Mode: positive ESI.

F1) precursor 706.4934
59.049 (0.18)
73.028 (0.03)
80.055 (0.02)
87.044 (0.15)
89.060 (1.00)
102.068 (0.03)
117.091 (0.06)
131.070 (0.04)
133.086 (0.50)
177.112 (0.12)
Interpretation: Best ion formula, uncertain: C33H72NO14+. (p = 0.53). It comes off at 1037 s.
Annotated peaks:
m/z 177.112 C8H17O4+
m/z 133.086 C6H13O3+
m/z 131.070 C6H11O3+
m/z 117.091 C6H13O2+
m/z 89.060 C4H9O2+
m/z 87.044 C4H7O2+
m/z 59.049 C3H7O+

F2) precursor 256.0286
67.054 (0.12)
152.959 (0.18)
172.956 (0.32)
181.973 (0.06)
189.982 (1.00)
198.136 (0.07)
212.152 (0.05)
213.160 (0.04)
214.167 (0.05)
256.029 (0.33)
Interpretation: Likely Propyzamide, C#CC(C)(C)NC(=O)c1cc(Cl)cc(Cl)c1 (C12H11Cl2NO, [M+H]+). (p = 0.71). It comes off at 1069 s.
Ranked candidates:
Propyzamide, C#CC(C)(C)NC(=O)c1cc(Cl)cc(Cl)c1 as [M+H]+ 0.71
2,6-dichloro-N-(2-methylbut-3-yn-2-yl)benzamide, C#CC(C)(C)NC(=O)c1c(Cl)cccc1Cl as [M+H]+ 0.06
2,4-dichloro-N-(2-methylbut-3-yn-2-yl)benzamide, C#CC(C)(C)NC(=O)c1ccc(Cl)cc1Cl as [M+H]+ 0.04
2,6-dichloro-N-[(1R,2R)-2-hydroxycyclopentyl]benzamide, O=C(NC1CCCC1O)c1c(Cl)cccc1Cl as [M+H-H2O]+ 0.03
not listed 0.16
Annotated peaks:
m/z 256.029 precursor
m/z 189.982 C7H6Cl2NO+ (piece *NC(=O)c1cc(Cl)cc(Cl)c1)
m/z 172.956 C7H3Cl2O+ (piece *C(=O)c1cc(Cl)cc(Cl)c1)
m/z 67.054 C5H7+ (piece *C(C)(C)C#C)

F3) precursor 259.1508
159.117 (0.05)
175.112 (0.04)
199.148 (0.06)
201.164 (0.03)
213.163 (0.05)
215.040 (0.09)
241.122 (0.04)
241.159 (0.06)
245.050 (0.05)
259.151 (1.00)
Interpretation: Low-mass fragments fit 159.117 C12H15+. It comes off at 1079 s.

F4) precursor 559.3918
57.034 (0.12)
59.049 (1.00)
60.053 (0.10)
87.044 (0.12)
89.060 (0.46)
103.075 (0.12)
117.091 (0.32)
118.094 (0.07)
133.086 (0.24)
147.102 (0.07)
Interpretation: Low-mass fragments fit 147.102 C7H15O3+, 103.075 C5H11O2+, 89.060 C4H9O2+, 87.044 C4H7O2+, 59.049 C3H7O+, 57.034 C3H5O+. Possible markers: 89.060 (polyethylene glycol unit). It comes off at 1084 s.

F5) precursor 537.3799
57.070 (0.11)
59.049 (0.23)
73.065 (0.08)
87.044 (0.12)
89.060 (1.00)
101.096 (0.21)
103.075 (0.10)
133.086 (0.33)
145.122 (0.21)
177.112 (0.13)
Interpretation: Tentative formulas, best first: C31H53O7+ (100% of fragment height). If right, neutral C31H52O7, [M+H]+. Assuming C31H53O7+: fragment formulas: 145.122 C8H17O2+, 103.075 C5H11O2+, 101.096 C6H13O+, 87.044 C4H7O2+, 73.065 C4H9O+, 59.049 C3H7O+, 57.070 C4H9+. It comes off at 1102 s.

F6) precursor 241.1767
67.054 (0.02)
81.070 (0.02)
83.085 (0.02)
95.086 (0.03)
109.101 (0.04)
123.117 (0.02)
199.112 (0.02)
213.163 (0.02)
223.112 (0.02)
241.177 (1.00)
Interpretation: Ion C12H26NaO3+, likely [M+Na]+ of C12H26O3; structure open. Another ion of the same compound would help confirm this. (p = 0.83). It comes off at 1125 s.
Annotated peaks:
m/z 241.177 precursor
m/z 123.117 C9H15+
m/z 109.101 C8H13+
m/z 95.086 C7H11+
m/z 83.085 C6H11+
m/z 81.070 C6H9+
m/z 67.054 C5H7+

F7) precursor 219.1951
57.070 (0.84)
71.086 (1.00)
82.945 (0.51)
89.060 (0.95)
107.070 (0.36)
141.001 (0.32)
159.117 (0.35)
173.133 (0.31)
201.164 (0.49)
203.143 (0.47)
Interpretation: Ion C12H27O3+, likely [M+H]+ of C12H26O3; structure open. It comes off at 1127 s.

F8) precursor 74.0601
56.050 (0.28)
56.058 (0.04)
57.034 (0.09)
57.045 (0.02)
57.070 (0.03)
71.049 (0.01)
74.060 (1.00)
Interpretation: Ion C3H8NO+, likely [M+H]+ of C3H7NO; structure open. (p = 0.91). It comes off at 1130 s.
Ranked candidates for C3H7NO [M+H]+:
Aminoacetone, CC(=O)CN 0.32
not listed 0.68
Annotated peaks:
m/z 74.060 precursor
m/z 57.034 C3H5O+ (NH3 lost)
m/z 56.050 C3H6N+ (H2O lost)

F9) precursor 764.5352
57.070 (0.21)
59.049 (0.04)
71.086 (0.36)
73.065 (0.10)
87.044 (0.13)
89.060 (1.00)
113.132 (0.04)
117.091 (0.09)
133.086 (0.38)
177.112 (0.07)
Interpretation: [M+NH4]+ of C36H74O15; a weak lead is CCCCCCCCOCCOCCOCCOCCOCCOCCOCCOCCOCCOCCOCCOCCOCCOCCO or something close to it. (p = 0.51). It comes off at 1134 s.
Ranked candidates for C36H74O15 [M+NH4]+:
CCCCCCCCOCCOCCOCCOCCOCCOCCOCCOCCOCCOCCOCCOCCOCCOCCO 0.29
not listed 0.71
Annotated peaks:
m/z 177.112 C8H17O4+
m/z 133.086 C6H13O3+
m/z 117.091 C6H13O2+
m/z 89.060 C4H9O2+
m/z 87.044 C4H7O2+
m/z 73.065 C4H9O+
m/z 71.086 C5H11+
m/z 59.049 C3H7O+
m/z 57.070 C4H9+

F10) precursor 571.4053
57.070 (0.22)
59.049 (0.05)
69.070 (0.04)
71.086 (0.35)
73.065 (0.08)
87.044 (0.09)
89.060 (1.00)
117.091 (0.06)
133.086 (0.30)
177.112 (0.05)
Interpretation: Best ion formula, uncertain: C28H59O11+. (p = 0.77). It comes off at 1135 s.
Annotated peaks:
m/z 177.112 C8H17O4+
m/z 133.086 C6H13O3+
m/z 117.091 C6H13O2+
m/z 89.060 C4H9O2+
m/z 87.044 C4H7O2+
m/z 73.065 C4H9O+
m/z 71.086 C5H11+
m/z 59.049 C3H7O+
m/z 57.070 C4H9+

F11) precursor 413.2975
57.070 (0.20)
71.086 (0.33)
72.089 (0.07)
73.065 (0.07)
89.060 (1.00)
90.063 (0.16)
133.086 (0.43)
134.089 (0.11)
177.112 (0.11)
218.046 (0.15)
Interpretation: Low-mass fragments fit 133.086 C6H13O3+, 89.060 C4H9O2+, 73.065 C4H9O+, 71.086 C5H11+, 57.070 C4H9+. Possible markers: 133.086 (polyethylene glycol unit), 89.060 (polyethylene glycol unit). It comes off at 1136 s.

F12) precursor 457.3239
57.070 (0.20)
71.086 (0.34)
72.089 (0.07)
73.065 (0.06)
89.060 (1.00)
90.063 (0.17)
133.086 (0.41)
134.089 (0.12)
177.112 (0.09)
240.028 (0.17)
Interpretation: Low-mass fragments fit 133.086 C6H13O3+, 89.060 C4H9O2+, 73.065 C4H9O+, 71.086 C5H11+, 57.070 C4H9+. Possible markers: 133.086 (polyethylene glycol unit), 89.060 (polyethylene glycol unit). It comes off at 1136 s.

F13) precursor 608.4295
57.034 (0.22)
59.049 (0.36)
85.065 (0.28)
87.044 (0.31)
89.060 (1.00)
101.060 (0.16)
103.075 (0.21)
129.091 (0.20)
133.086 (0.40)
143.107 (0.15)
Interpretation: Low-mass fragments fit 143.107 C8H15O2+, 133.086 C6H13O3+, 129.091 C7H13O2+, 103.075 C5H11O2+, 101.060 C5H9O2+, 89.060 C4H9O2+, 87.044 C4H7O2+, 85.065 C5H9O+, 59.049 C3H7O+, 57.034 C3H5O+. Possible markers: 133.086 (polyethylene glycol unit), 89.060 (polyethylene glycol unit). Tentative formulas, best first: C31H63NO8P+ (100% of fragment height). It comes off at 1143 s.

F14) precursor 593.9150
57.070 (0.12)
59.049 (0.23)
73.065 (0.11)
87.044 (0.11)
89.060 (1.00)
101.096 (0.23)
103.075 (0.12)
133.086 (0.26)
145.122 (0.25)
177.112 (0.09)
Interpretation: Low-mass fragments fit 145.122 C8H17O2+, 103.075 C5H11O2+, 101.096 C6H13O+, 89.060 C4H9O2+, 87.044 C4H7O2+, 73.065 C4H9O+, 59.049 C3H7O+, 57.070 C4H9+. Possible markers: 89.060 (polyethylene glycol unit). It comes off at 1144 s.

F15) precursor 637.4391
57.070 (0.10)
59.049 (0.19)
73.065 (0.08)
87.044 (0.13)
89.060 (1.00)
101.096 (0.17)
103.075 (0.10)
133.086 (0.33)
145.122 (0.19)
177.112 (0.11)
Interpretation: Low-mass fragments fit 133.086 C6H13O3+, 103.075 C5H11O2+, 101.096 C6H13O+, 89.060 C4H9O2+, 87.044 C4H7O2+, 73.065 C4H9O+, 59.049 C3H7O+, 57.070 C4H9+. Possible markers: 133.086 (polyethylene glycol unit), 89.060 (polyethylene glycol unit). It comes off at 1145 s.

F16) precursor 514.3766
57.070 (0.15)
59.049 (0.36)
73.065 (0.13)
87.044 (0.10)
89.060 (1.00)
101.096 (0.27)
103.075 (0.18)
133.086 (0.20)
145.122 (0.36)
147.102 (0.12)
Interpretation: Low-mass fragments fit 145.122 C8H17O2+, 103.075 C5H11O2+, 101.096 C6H13O+, 89.060 C4H9O2+, 87.044 C4H7O2+, 73.065 C4H9O+, 59.049 C3H7O+, 57.070 C4H9+. Possible markers: 89.060 (polyethylene glycol unit). Tentative formulas, best first: C28H52NO7+ (100% of fragment height). It comes off at 1149 s.

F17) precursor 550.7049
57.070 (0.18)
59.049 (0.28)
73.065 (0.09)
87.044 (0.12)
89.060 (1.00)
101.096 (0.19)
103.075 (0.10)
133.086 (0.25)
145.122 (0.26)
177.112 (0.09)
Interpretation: Low-mass fragments fit 145.122 C8H17O2+, 133.086 C6H13O3+, 103.075 C5H11O2+, 101.096 C6H13O+, 89.060 C4H9O2+, 87.044 C4H7O2+, 73.065 C4H9O+, 59.049 C3H7O+, 57.070 C4H9+. Possible markers: 133.086 (polyethylene glycol unit), 89.060 (polyethylene glycol unit). It comes off at 1152 s.

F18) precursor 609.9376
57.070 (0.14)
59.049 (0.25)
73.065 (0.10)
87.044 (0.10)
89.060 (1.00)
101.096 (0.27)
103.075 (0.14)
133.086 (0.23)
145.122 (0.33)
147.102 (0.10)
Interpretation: Low-mass fragments fit 147.102 C7H15O3+, 145.122 C8H17O2+, 133.086 C6H13O3+, 103.075 C5H11O2+, 101.096 C6H13O+, 89.060 C4H9O2+, 87.044 C4H7O2+, 73.065 C4H9O+, 59.049 C3H7O+, 57.070 C4H9+. Possible markers: 133.086 (polyethylene glycol unit), 89.060 (polyethylene glycol unit). It comes off at 1155 s.

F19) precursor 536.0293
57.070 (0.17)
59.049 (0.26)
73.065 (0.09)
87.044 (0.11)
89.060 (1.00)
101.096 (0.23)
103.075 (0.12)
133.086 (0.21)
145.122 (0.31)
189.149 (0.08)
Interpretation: Low-mass fragments fit 145.122 C8H17O2+, 133.086 C6H13O3+, 103.075 C5H11O2+, 101.096 C6H13O+, 89.060 C4H9O2+, 87.044 C4H7O2+, 73.065 C4H9O+, 59.049 C3H7O+, 57.070 C4H9+. Possible markers: 133.086 (polyethylene glycol unit), 89.060 (polyethylene glycol unit). It comes off at 1155 s.

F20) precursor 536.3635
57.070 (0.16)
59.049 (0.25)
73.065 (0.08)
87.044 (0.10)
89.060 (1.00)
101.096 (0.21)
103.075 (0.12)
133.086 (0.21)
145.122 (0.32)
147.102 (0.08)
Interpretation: Low-mass fragments fit 147.102 C7H15O3+, 145.122 C8H17O2+, 101.096 C6H13O+, 89.060 C4H9O2+, 87.044 C4H7O2+, 73.065 C4H9O+, 59.049 C3H7O+, 57.070 C4H9+. Possible markers: 89.060 (polyethylene glycol unit). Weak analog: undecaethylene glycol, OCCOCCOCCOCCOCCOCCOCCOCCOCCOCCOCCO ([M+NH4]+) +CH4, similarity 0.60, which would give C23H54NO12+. It comes off at 1155 s.

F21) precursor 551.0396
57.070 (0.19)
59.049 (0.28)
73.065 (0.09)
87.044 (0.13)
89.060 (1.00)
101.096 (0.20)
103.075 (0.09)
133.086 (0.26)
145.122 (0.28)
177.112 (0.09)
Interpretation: Low-mass fragments fit 145.122 C8H17O2+, 133.086 C6H13O3+, 103.075 C5H11O2+, 101.096 C6H13O+, 89.060 C4H9O2+, 87.044 C4H7O2+, 73.065 C4H9O+, 59.049 C3H7O+, 57.070 C4H9+. Possible markers: 133.086 (polyethylene glycol unit), 89.060 (polyethylene glycol unit). It comes off at 1156 s.

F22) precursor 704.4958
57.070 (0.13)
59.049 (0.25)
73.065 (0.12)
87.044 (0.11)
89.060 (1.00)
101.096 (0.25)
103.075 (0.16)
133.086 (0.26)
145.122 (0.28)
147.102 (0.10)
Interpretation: Low-mass fragments fit 101.096 C6H13O+, 89.060 C4H9O2+, 87.044 C4H7O2+, 73.065 C4H9O+, 59.049 C3H7O+, 57.070 C4H9+. Possible markers: 89.060 (polyethylene glycol unit). Tentative formulas, best first: C37H70NO11+ (100% of fragment height). It comes off at 1158 s.

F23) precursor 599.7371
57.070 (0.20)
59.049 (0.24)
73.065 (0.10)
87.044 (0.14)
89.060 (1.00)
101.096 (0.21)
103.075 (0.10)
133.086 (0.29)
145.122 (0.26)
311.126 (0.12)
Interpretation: Low-mass fragments fit 101.096 C6H13O+, 89.060 C4H9O2+, 87.044 C4H7O2+, 73.065 C4H9O+, 59.049 C3H7O+, 57.070 C4H9+. Possible markers: 89.060 (polyethylene glycol unit). It comes off at 1158 s.

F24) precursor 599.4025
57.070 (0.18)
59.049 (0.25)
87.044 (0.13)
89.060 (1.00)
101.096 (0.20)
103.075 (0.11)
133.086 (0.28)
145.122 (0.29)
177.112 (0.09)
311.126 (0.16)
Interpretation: Low-mass fragments fit 103.075 C5H11O2+, 101.096 C6H13O+, 89.060 C4H9O2+, 87.044 C4H7O2+, 59.049 C3H7O+, 57.070 C4H9+. Possible markers: 89.060 (polyethylene glycol unit). Tentative formulas, best first: C29H59O12+ (91% of fragment height). It comes off at 1160 s.

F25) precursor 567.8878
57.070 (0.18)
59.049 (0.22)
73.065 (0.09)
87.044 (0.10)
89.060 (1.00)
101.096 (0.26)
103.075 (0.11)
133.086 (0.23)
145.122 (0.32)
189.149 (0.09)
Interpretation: Low-mass fragments fit 145.122 C8H17O2+, 133.086 C6H13O3+, 103.075 C5H11O2+, 101.096 C6H13O+, 89.060 C4H9O2+, 87.044 C4H7O2+, 73.065 C4H9O+, 59.049 C3H7O+, 57.070 C4H9+. Possible markers: 133.086 (polyethylene glycol unit), 89.060 (polyethylene glycol unit). It comes off at 1162 s.

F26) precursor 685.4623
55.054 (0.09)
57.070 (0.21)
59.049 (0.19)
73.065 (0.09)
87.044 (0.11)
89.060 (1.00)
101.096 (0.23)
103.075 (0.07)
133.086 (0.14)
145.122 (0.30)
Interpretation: Low-mass fragments fit 145.122 C8H17O2+, 103.075 C5H11O2+, 101.096 C6H13O+, 89.060 C4H9O2+, 87.044 C4H7O2+, 73.065 C4H9O+, 59.049 C3H7O+, 57.070 C4H9+, 55.054 C4H7+. Possible markers: 89.060 (polyethylene glycol unit). Tentative formulas, best first: C36H65N2O10+ (93% of fragment height). It comes off at 1166 s.

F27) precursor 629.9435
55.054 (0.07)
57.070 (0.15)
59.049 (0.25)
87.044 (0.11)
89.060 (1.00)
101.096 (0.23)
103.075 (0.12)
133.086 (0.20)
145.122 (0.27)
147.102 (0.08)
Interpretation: Low-mass fragments fit 145.122 C8H17O2+, 103.075 C5H11O2+, 101.096 C6H13O+, 89.060 C4H9O2+, 87.044 C4H7O2+, 59.049 C3H7O+, 57.070 C4H9+, 55.054 C4H7+. Possible markers: 89.060 (polyethylene glycol unit). It comes off at 1167 s.

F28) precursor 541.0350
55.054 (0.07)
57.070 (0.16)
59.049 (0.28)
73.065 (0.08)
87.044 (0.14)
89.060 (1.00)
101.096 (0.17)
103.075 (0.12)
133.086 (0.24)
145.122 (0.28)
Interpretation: Low-mass fragments fit 103.075 C5H11O2+, 101.096 C6H13O+, 89.060 C4H9O2+, 87.044 C4H7O2+, 73.065 C4H9O+, 59.049 C3H7O+, 57.070 C4H9+, 55.054 C4H7+. Possible markers: 89.060 (polyethylene glycol unit). Tentative formulas, best first: C14H23O18P2+ (97% of fragment height). It comes off at 1167 s.

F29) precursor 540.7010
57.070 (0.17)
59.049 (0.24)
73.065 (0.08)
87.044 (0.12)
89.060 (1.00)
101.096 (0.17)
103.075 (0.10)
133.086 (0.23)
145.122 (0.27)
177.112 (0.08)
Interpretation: Low-mass fragments fit 103.075 C5H11O2+, 101.096 C6H13O+, 89.060 C4H9O2+, 87.044 C4H7O2+, 59.049 C3H7O+, 57.070 C4H9+. Possible markers: 89.060 (polyethylene glycol unit). It comes off at 1167 s.

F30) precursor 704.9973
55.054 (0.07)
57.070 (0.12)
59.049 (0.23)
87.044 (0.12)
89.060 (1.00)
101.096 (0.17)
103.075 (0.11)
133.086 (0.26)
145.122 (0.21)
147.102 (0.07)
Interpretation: Low-mass fragments fit 145.122 C8H17O2+, 103.075 C5H11O2+, 101.096 C6H13O+, 89.060 C4H9O2+, 87.044 C4H7O2+, 59.049 C3H7O+, 57.070 C4H9+, 55.054 C4H7+. Possible markers: 89.060 (polyethylene glycol unit). Tentative formulas, best first: C24H18O23P+ (93% of fragment height). It comes off at 1169 s.

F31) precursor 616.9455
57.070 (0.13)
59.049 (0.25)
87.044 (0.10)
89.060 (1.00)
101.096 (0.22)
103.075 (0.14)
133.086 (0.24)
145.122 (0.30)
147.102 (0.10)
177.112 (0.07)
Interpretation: Low-mass fragments fit 145.122 C8H17O2+, 103.075 C5H11O2+, 101.096 C6H13O+, 89.060 C4H9O2+, 87.044 C4H7O2+, 59.049 C3H7O+, 57.070 C4H9+. Possible markers: 89.060 (polyethylene glycol unit). It comes off at 1170 s.

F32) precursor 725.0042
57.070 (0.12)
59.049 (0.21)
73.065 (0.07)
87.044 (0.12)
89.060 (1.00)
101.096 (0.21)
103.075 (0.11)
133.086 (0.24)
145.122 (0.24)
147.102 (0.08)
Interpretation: Low-mass fragments fit 103.075 C5H11O2+, 101.096 C6H13O+, 89.060 C4H9O2+, 87.044 C4H7O2+, 73.065 C4H9O+, 59.049 C3H7O+, 57.070 C4H9+. Possible markers: 89.060 (polyethylene glycol unit). It comes off at 1171 s.

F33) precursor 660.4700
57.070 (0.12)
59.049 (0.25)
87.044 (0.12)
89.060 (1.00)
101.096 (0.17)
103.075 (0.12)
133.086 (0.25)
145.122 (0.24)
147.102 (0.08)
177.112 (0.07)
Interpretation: Low-mass fragments fit 103.075 C5H11O2+, 101.096 C6H13O+, 89.060 C4H9O2+, 87.044 C4H7O2+, 59.049 C3H7O+, 57.070 C4H9+. Possible markers: 89.060 (polyethylene glycol unit). Tentative formulas, best first: C35H66NO10+ (100% of fragment height). It comes off at 1173 s.

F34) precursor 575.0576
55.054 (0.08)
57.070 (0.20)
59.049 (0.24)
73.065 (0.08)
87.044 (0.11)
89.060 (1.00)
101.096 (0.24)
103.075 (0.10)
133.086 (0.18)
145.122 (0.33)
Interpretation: Low-mass fragments fit 103.075 C5H11O2+, 101.096 C6H13O+, 89.060 C4H9O2+, 87.044 C4H7O2+, 73.065 C4H9O+, 59.049 C3H7O+, 57.070 C4H9+, 55.054 C4H7+. Possible markers: 89.060 (polyethylene glycol unit). It comes off at 1175 s.

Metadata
Instrument: Q Exactive HF
Sample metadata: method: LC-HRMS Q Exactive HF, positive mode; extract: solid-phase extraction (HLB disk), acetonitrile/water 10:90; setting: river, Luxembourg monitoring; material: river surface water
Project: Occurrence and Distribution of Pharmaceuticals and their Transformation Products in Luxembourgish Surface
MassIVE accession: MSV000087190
